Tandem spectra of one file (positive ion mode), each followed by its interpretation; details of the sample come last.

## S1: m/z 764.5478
81.070 33 C6H9+
95.086 30 C7H11+
101.071 24
109.102 18
305.149 34
317.222 35 C17H34O3P+
345.224 20 C25H29O+
389.207 66 C19H34O6P+
575.503 100 C37H67O4+
576.507 38
Assignment: Ion formula probably C40H79NO10P+. This scan alone may not settle the call. It comes off at 369 s.

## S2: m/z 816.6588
81.070 17 C6H9+
95.086 16 C7H11+
262.253 64 C18H32N+
280.263 51 C18H34NO+
298.274 21 C18H36NO2+
618.583 15 C40H76NO3+
636.593 100 C40H78NO4+
637.597 52
654.604 24 C40H80NO5+
655.608 12
Assignment: C46H90NO10+; most likely C46H89NO10 as [M+H]+. No structure assigned. It comes off at 370 s.

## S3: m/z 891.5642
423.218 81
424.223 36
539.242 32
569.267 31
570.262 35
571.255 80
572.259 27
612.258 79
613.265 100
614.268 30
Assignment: No confident match or formula. It comes off at 371 s.

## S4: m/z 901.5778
531.239 54 C33H31N4O3+
532.243 24
545.218 30 C33H29N4O4+
559.235 23 C34H31N4O4+
563.267 43 C34H35N4O4+
591.261 100 C35H35N4O5+
592.264 44
605.240 47 C35H33N4O6+
606.243 22
623.287 31 C36H39N4O6+
Assignment: Ion formula probably C56H77N4O6+. This scan alone may not settle the call. It comes off at 373 s.
Ranked candidates for C56H76N4O6 [M+H]+: C=CC1=C(C)C2=NC1=CC1=NC(=CC3=C(C)C4=C(O)C(OC)(C(=O)OC)C(=C5NC(=C2)C(C)C5CCC(=O)OCC=C(C)CCCC(C)CCCC(C)CCCC(C)C)C4=N3)C(CC)=C1C 12%; something else 88%

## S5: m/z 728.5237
81.070 45 C6H9+
93.070 19 C7H9+
95.086 39 C7H11+
109.101 18 C8H13+
121.101 12 C9H13+
123.117 12 C9H15+
169.026 12 C4H10O5P+
573.488 14 C37H65O4+
599.504 100 C39H67O4+
600.507 52
Assignment: Likely CCCCCC=CCC=CCCCCCCCC(=O)OCC(COP(=O)(O)OC)OC(=O)CCCCCCCC=CCC=CCCCCC or a close isomer (C40H71O8P, [M+NH4]+). It comes off at 374 s.
Ranked candidates for C40H71O8P [M+NH4]+: CCCCCC=CCC=CCCCCCCCC(=O)OCC(COP(=O)(O)OC)OC(=O)CCCCCCCC=CCC=CCCCCC 72%; CCC=CCC=CCC=CCCCCCCCCCC(=O)OC(COC(=O)CCCCCCCC=CCCCCCC)COP(=O)(O)OC 3%; something else 25%

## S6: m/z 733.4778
79.055 6 C6H7+
81.070 17 C6H9+
95.086 18 C7H11+
109.101 9 C8H13+
134.982 100 CH5NaO4P+
599.506 10 C39H67O4+
600.511 7
621.485 71
622.489 39
733.479 23 C40H71NaO8P+ precursor
Assignment: [M+Na]+ of C40H71O8P; a weak lead is CCCCCC=CCC=CCCCCCCCC(=O)OCC(COP(=O)(O)OC)OC(=O)CCCCCCCC=CCC=CCCCCC or something close to it. This scan alone may not settle the call. It comes off at 374 s.
Ranked candidates for C40H71O8P [M+Na]+: CCCCCC=CCC=CCCCCCCCC(=O)OCC(COP(=O)(O)OC)OC(=O)CCCCCCCC=CCC=CCCCCC 58%; CCC=CCC=CCC=CCCCCCCCCCC(=O)OC(COC(=O)CCCCCCCC=CCCCCCC)COP(=O)(O)OC 3%; something else 39%

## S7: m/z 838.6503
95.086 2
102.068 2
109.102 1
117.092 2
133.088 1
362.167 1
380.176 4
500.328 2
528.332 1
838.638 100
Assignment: Small ions: 117.092 C6H13O2+, 109.102 C8H13+, 95.086 C7H11+. It comes off at 374 s.

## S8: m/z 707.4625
81.070 15 C6H9+
95.086 17 C7H11+
134.982 100 CH5NaO4P+
439.203 14
495.264 16
551.328 15
573.487 15
595.471 66
596.473 36
707.466 27 C38H69NaO8P+ precursor
Assignment: Ion formula probably C38H69NaO8P+. This scan alone may not settle the call. It comes off at 375 s.
Ranked candidates for C38H69O8P [M+Na]+: CCC=CCC=CCC=CCCCCCCCC(=O)OC(COC(=O)CCCCCCCCCCCCCCC)COP(=O)(O)OC 12%; CCCC=CCC=CCCCCCCCC(=O)OC(COC(=O)CCCCCCCC=CCCCCCCCC)COP(=O)(O)OC 4%; CCC=CCC=CCC=CCCCCCCCCCC(=O)OC(COC(=O)CCCCCCCCCCCCC)COP(=O)(O)OC 4%; something else 80%

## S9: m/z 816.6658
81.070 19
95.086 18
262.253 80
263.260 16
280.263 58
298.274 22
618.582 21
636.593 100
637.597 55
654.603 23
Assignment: Small ions: 95.086 C7H11+, 81.070 C6H9+. It comes off at 375 s.

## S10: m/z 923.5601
537.226 100
538.229 38
539.233 6
551.205 6 C33H28N4NaO3+
556.194 7
613.242 10 C35H34N4NaO5+
629.223 9
645.268 18
646.269 8
923.559 12 C56H76N4NaO6+ precursor
Assignment: Ion formula probably C56H76N4NaO6+. This ion alone may not settle the call. It comes off at 376 s.

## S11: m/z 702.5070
81.070 20 C6H9+
83.086 9 C6H11+
93.070 15 C7H9+
95.086 23 C7H11+
109.101 12 C8H13+
121.101 12 C9H13+
169.026 10 C4H10O5P+
573.488 100 C37H65O4+
574.491 52
575.495 10
Assignment: Ion formula probably C38H73NO8P+. It comes off at 379 s.

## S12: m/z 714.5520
81.070 5 C6H9+
95.086 5 C7H11+
250.253 8 C17H32N+
262.253 100 C18H32N+
263.256 21
272.258 5 C16H34NO2+
280.263 7 C18H34NO+
516.477 16 C34H62NO2+
517.480 7
534.488 9 C34H64NO3+
Assignment: A weak lead: HexCer 34:2;O3, C40H75NO9, [M+H]+. It comes off at 379 s.

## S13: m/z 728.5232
81.070 35 C6H9+
93.070 12 C7H9+
95.086 31 C7H11+
107.085 9 C8H11+
109.101 16 C8H13+
123.117 9 C9H15+
169.026 10 C4H10O5P+
573.488 11 C37H65O4+
599.503 100 C39H67O4+
600.507 55
Assignment: Likely CCCCCC=CCC=CCCCCCCCC(=O)OCC(COP(=O)(O)OC)OC(=O)CCCCCCCC=CCC=CCCCCC or a close isomer (C40H71O8P, [M+NH4]+). It comes off at 380 s.
Ranked candidates for C40H71O8P [M+NH4]+: CCCCCC=CCC=CCCCCCCCC(=O)OCC(COP(=O)(O)OC)OC(=O)CCCCCCCC=CCC=CCCCCC 72%; CCC=CCC=CCC=CCCCCCCCCCC(=O)OC(COC(=O)CCCCCCCC=CCCCCCC)COP(=O)(O)OC 3%; something else 25%

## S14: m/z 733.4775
81.070 20 C6H9+
93.070 8 C7H9+
95.086 18 C7H11+
109.101 10 C8H13+
134.982 100 CH5NaO4P+
599.504 15
621.485 69
622.489 37
623.491 8
733.477 22 C40H71NaO8P+ precursor
Assignment: [M+Na]+ of C40H71O8P; a weak lead is CCCCCC=CCC=CCCCCCCCC(=O)OCC(COP(=O)(O)OC)OC(=O)CCCCCCCC=CCC=CCCCCC or something close to it. It comes off at 380 s.
Ranked candidates for C40H71O8P [M+Na]+: CCCCCC=CCC=CCCCCCCCC(=O)OCC(COP(=O)(O)OC)OC(=O)CCCCCCCC=CCC=CCCCCC 61%; CCC=CCC=CCC=CCCCCCCCCCC(=O)OC(COC(=O)CCCCCCCC=CCCCCCC)COP(=O)(O)OC 4%; something else 35%

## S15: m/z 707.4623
134.982 100 CH5NaO4P+
177.055 73 C10H9O3+
439.204 25
495.264 22
551.329 24
573.489 16
595.470 70
596.473 39
607.391 21
707.462 30 C38H69NaO8P+ precursor
Assignment: Ion formula probably C38H69NaO8P+. This scan alone may not settle the call. It comes off at 380 s.
Ranked candidates for C38H69O8P [M+Na]+: CCC=CCC=CCC=CCCCCCCCC(=O)OC(COC(=O)CCCCCCCCCCCCCCC)COP(=O)(O)OC 12%; CCCC=CCC=CCCCCCCCC(=O)OC(COC(=O)CCCCCCCC=CCCCCCCCC)COP(=O)(O)OC 4%; CCC=CCC=CCC=CCCCCCCCCCC(=O)OC(COC(=O)CCCCCCCCCCCCC)COP(=O)(O)OC 4%; something else 80%

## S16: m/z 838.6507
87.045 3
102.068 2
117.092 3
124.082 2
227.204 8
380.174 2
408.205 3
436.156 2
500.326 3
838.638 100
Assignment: Small ions: 87.045 C4H7O2+. It comes off at 381 s.

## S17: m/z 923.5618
522.202 3
537.226 100
538.229 40
539.232 5
613.244 13 C35H34N4NaO5+
614.247 5
629.228 3
645.269 24
646.272 11
923.563 17 C56H76N4NaO6+ precursor
Assignment: Ion formula probably C56H76N4NaO6+. This ion alone may not settle the call. It comes off at 381 s.

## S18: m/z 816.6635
95.086 12 C7H11+
262.253 43 C18H32N+
280.263 38 C18H34NO+
283.117 19 C14H19O6+
298.274 17 C18H36NO2+
618.583 19 C40H76NO3+
636.593 100 C40H78NO4+
637.596 54 C44H77O2+
654.602 24 C40H80NO5+
655.610 15
Assignment: C46H90NO10+; most likely C46H89NO10 as [M+H]+. No structure assigned. It comes off at 382 s.

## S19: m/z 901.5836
515.244 17
531.239 54 C33H31N4O3+
532.242 22
559.234 24 C34H31N4O4+
563.265 41 C34H35N4O4+
564.268 18
591.260 100 C35H35N4O5+
592.263 43
623.286 32 C36H39N4O6+
624.290 13
Assignment: C56H77N4O6+; most likely C56H76N4O6 as [M+H]+. No structure assigned. It comes off at 384 s.
Ranked candidates for C56H76N4O6 [M+H]+: C=CC1=C(C)C2=NC1=CC1=NC(=CC3=C(C)C4=C(O)C(OC)(C(=O)OC)C(=C5NC(=C2)C(C)C5CCC(=O)OCC=C(C)CCCC(C)CCCC(C)CCCC(C)C)C4=N3)C(CC)=C1C 19%; something else 81%

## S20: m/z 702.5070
79.054 12 C6H7+
81.070 25 C6H9+
93.070 18 C7H9+
95.086 33 C7H11+
107.086 12 C8H11+
109.101 16 C8H13+
121.101 15 C9H13+
169.028 12
573.488 100 C37H65O4+
574.491 52
Assignment: Ion formula probably C38H73NO8P+. It comes off at 385 s.

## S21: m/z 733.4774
81.070 17 C6H9+
95.086 16 C7H11+
134.982 100 CH5NaO4P+
453.237 9 C22H39NaO6P+
599.504 16
600.513 7
621.486 91
622.489 55
623.494 8
733.477 29 C40H71NaO8P+ precursor
Assignment: [M+Na]+ of C40H71O8P; a weak lead is CCCCCC=CCC=CCCCCCCCC(=O)OCC(COP(=O)(O)OC)OC(=O)CCCCCCCC=CCC=CCCCCC or something close to it. This scan alone may not settle the call. It comes off at 386 s.
Ranked candidates for C40H71O8P [M+Na]+: CCCCCC=CCC=CCCCCCCCC(=O)OCC(COP(=O)(O)OC)OC(=O)CCCCCCCC=CCC=CCCCCC 56%; CCC=CCC=CCC=CCCCCCCCCCC(=O)OC(COC(=O)CCCCCCCC=CCCCCCC)COP(=O)(O)OC 3%; something else 41%

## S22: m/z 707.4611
95.086 14 C7H11+
134.982 100 CH5NaO4P+
177.055 36 C10H9O3+
439.204 14
495.267 15
551.329 11
573.489 12
595.470 64
596.473 39
707.458 19 C38H69NaO8P+ precursor
Assignment: Ion formula probably C38H69NaO8P+. This scan alone may not settle the call. It comes off at 387 s.
Ranked candidates for C38H69O8P [M+Na]+: CCC=CCC=CCC=CCCCCCCCC(=O)OC(COC(=O)CCCCCCCCCCCCCCC)COP(=O)(O)OC 12%; CCCC=CCC=CCCCCCCCC(=O)OC(COC(=O)CCCCCCCC=CCCCCCCCC)COP(=O)(O)OC 4%; CCC=CCC=CCC=CCCCCCCCCCC(=O)OC(COC(=O)CCCCCCCCCCCCC)COP(=O)(O)OC 4%; something else 80%

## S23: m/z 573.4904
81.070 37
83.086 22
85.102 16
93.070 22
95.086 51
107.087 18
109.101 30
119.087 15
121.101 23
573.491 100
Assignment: Small ions: 121.101 C9H13+, 109.101 C8H13+, 107.087 C8H11+, 95.086 C7H11+, 93.070 C7H9+, 85.102 C6H13+, 83.086 C6H11+, 81.070 C6H9+. It comes off at 387 s.

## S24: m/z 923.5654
537.226 100
538.229 40
539.232 4
581.215 3
613.247 11 C37H36NNaO6+•
614.250 5
645.270 25
646.275 11
923.565 14 C56H76N4NaO6+ precursor
Assignment: Ion formula probably C56H76N4NaO6+. This ion alone may not settle the call. It comes off at 387 s.

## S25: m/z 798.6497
81.070 5 C6H9+
94.065 6 C6H8N+
121.101 5 C9H13+
250.253 8 C17H32N+
262.253 100 C18H32N+
263.256 21
280.263 8 C18H34NO+
600.572 15 C40H74NO2+
601.575 8 C37H77O5+
618.583 6 C40H76NO3+
Assignment: A weak lead: HexCer 40:2;O3, C46H87NO9, [M+H]+. It comes off at 388 s.

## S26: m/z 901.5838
485.233 16
515.244 20
531.239 62 C33H31N4O3+
532.242 23
559.234 26 C34H31N4O4+
563.265 53 C34H35N4O4+
564.268 23
591.260 100 C35H35N4O5+
592.263 43
623.286 37 C36H39N4O6+
Assignment: C56H77N4O6+; most likely C56H76N4O6 as [M+H]+. No structure assigned. It comes off at 390 s.
Ranked candidates for C56H76N4O6 [M+H]+: C=CC1=C(C)C2=NC1=CC1=NC(=CC3=C(C)C4=C(O)C(OC)(C(=O)OC)C(=C5NC(=C2)C(C)C5CCC(=O)OCC=C(C)CCCC(C)CCCC(C)CCCC(C)C)C4=N3)C(CC)=C1C 19%; something else 81%

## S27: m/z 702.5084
79.055 9 C6H7+
81.070 21 C6H9+
83.086 9 C6H11+
93.070 14 C7H9+
95.086 24 C7H11+
109.101 12 C8H13+
169.026 10 C4H10O5P+
573.488 100 C37H65O4+
574.491 50
575.499 14
Assignment: Ion formula probably C38H73NO8P+. It comes off at 391 s.

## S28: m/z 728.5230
79.054 14 C6H7+
81.070 50 C6H9+
93.070 18 C7H9+
95.086 44 C7H11+
109.101 21 C8H13+
123.117 13 C9H15+
169.026 15 C4H10O5P+
573.488 13 C37H65O4+
599.503 100 C39H67O4+
600.507 52
Assignment: Likely CCCCCC=CCC=CCCCCCCCC(=O)OCC(COP(=O)(O)OC)OC(=O)CCCCCCCC=CCC=CCCCCC or a close isomer (C40H71O8P, [M+NH4]+). It comes off at 392 s.
Ranked candidates for C40H71O8P [M+NH4]+: CCCCCC=CCC=CCCCCCCCC(=O)OCC(COP(=O)(O)OC)OC(=O)CCCCCCCC=CCC=CCCCCC 72%; CCC=CCC=CCC=CCCCCCCCCCC(=O)OC(COC(=O)CCCCCCCC=CCCCCCC)COP(=O)(O)OC 3%; something else 25%

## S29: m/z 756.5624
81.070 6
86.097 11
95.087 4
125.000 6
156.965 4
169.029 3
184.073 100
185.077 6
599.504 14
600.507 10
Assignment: Small ions: 86.097 C5H12N+, 81.070 C6H9+. It comes off at 392 s.

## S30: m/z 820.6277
87.044 1 C4H7O2+
102.068 2
115.076 1 C6H11O2+
117.092 2
124.081 1
133.087 1
177.056 2 C13H7N+•
389.209 4 C19H34O6P+
482.317 3 C27H47O5P+•
820.627 100 C48H87NO7P+ precursor
Assignment: Ion formula probably C48H87NO7P+. This scan alone may not settle the call. It comes off at 394 s.

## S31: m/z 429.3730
95.086 9 C7H11+
149.098 9
163.112 20 C11H15O+
165.091 100 C10H13O2+
166.097 10
167.070 43
177.091 18 C11H13O2+
191.109 12
205.126 10
429.373 31 C29H49O2+ precursor
Assignment: Composition C29H49O2+; not identified further. Likely class: Prenol lipids. This scan alone may not settle the call. It comes off at 395 s.
Ranked candidates for C29H48O2 [M+H]+: C=C(C)CCCC(C)CCCC(C)CCCC1(C)CCc2c(C)c(O)c(C)c(C)c2O1 30%; C=C(C)C(CCC(C)CCCC(C)C)CCC1(C)CCc2c(C)c(O)c(C)c(C)c2O1 3%; something else 67%

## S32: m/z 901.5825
515.244 18
531.239 59 C33H31N4O3+
532.242 24
559.234 25 C34H31N4O4+
563.265 62 C34H35N4O4+
564.268 26
591.260 100 C35H35N4O5+
592.264 44
623.287 59 C36H39N4O6+
624.290 27
Assignment: C56H77N4O6+; most likely C56H76N4O6 as [M+H]+. No structure assigned. It comes off at 395 s.
Ranked candidates for C56H76N4O6 [M+H]+: C=CC1=C(C)C2=NC1=CC1=NC(=CC3=C(C)C4=C(O)C(OC)(C(=O)OC)C(=C5NC(=C2)C(C)C5CCC(=O)OCC=C(C)CCCC(C)CCCC(C)CCCC(C)C)C4=N3)C(CC)=C1C 19%; something else 81%

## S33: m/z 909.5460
81.071 9 C6H9+
537.227 28
538.237 9
555.246 20
581.215 59 C34H30N4NaO4+
582.231 23
587.267 11
631.252 100
632.257 46
909.548 42 C55H74N4NaO6+ precursor
Assignment: Ion formula probably C55H74N4NaO6+. This ion alone may not settle the call. It comes off at 396 s.

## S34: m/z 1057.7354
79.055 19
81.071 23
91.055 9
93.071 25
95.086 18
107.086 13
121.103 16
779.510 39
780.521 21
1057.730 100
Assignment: Small ions: 107.086 C8H11+, 95.086 C7H11+, 93.071 C7H9+, 91.055 C7H7+, 81.071 C6H9+, 79.055 C6H7+. Often a marker: 91.055 (benzyl or tropylium); isomers are possible. It comes off at 396 s.

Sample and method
Source: Zea mays
Acquired on: Q-Exactive
Preparation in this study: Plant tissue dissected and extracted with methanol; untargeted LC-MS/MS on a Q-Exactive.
Extract: methanol
Treatment: untreated control
Material: corn plant tissue
Project: Corn-Bacillus Interaction V
